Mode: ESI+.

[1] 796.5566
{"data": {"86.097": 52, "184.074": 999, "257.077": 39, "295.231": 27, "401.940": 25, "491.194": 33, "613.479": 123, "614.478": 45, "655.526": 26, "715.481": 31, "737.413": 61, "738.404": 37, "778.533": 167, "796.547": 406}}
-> Likely formula C44H78NO9P ([M+H]+, ion C44H79NO9P+). Class: Glycerophospholipids. RT 5.3 min.
Peak assignments: 796.547: C44H79NO9P+ (precursor) | 778.533: C44H77NO8P+ (loss of H2O) | 184.074: C5H15NO4P+ | 86.097: C5H12N+

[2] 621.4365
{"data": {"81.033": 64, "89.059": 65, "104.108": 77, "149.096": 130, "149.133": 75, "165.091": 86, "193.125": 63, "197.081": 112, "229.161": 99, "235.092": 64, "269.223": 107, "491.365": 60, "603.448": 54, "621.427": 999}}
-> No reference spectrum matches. No confident formula. Fragments with one fitting formula: 149.133 C11H17+, 149.096 C10H13O+, 104.108 C5H14NO+, 89.059 C4H9O2+. Often a marker: 104.108 (choline), 89.059 (polyethylene glycol unit); isomers are possible. RT 5.6 min.

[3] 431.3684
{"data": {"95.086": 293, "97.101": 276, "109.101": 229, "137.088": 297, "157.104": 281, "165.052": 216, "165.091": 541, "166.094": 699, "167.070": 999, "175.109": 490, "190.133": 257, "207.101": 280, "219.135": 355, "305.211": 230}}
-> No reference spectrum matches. No confident formula. Fragments with one fitting formula: 109.101 C8H13+, 97.101 C7H13+, 95.086 C7H11+. RT 5.6 min.

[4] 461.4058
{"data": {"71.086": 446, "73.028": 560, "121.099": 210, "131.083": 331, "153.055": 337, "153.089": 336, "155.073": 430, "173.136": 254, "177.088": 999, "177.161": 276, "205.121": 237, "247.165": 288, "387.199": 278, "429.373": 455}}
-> Best ion formula, uncertain: C30H53O3+. This scan alone may not settle the call. Some main peaks are unassigned, so the spectrum may be mixed. RT 5.5 min.

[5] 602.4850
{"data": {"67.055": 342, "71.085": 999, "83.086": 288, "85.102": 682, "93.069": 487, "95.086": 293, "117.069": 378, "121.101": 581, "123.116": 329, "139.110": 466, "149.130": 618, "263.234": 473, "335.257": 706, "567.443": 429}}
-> Best ion formula, uncertain: C37H64NO5+. RT 5.9 min.
Peak assignments: 567.443: C37H59O4+ (loss of H2O + NH3) | 335.257: C21H35O3+ | 123.116: C9H15+ | 121.101: C9H13+ | 117.069: C9H9+ | 95.086: C7H11+ | 93.069: C7H9+ | 85.102: C6H13+ | 83.086: C6H11+ | 71.085: C5H11+

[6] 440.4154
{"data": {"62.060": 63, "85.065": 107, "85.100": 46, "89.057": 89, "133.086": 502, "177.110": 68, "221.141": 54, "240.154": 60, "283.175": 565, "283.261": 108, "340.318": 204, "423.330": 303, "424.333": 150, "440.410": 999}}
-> Best ion formula, uncertain: C27H54NO3+. This scan alone may not settle the call. RT 5.4 min.

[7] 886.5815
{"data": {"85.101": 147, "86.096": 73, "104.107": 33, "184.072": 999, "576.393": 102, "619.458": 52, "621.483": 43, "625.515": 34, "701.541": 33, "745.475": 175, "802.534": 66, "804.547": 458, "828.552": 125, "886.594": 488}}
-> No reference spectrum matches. No confident formula. Fragments with one fitting formula: 86.096 C5H12N+, 85.101 C6H13+. RT 6.1 min.

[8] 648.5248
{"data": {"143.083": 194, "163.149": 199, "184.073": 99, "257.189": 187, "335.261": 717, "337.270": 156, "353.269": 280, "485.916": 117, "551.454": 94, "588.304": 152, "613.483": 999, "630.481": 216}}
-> Best ion formula, uncertain: C39H70NO6+. RT 5.5 min.
Peak assignments: 630.481: C39H66O6+• | 613.483: C39H65O5+ (loss of H2O + NH3) | 353.269: C21H37O4+ | 335.261: C24H33N+• | 257.189: C18H25O+

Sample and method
Acquired on: 6560 Q-TOF LC/MS
Study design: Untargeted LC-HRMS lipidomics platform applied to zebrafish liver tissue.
Run type: pooled QC
Study: Lipidomics of zebrafish liver tissues
Tags: lipidomics
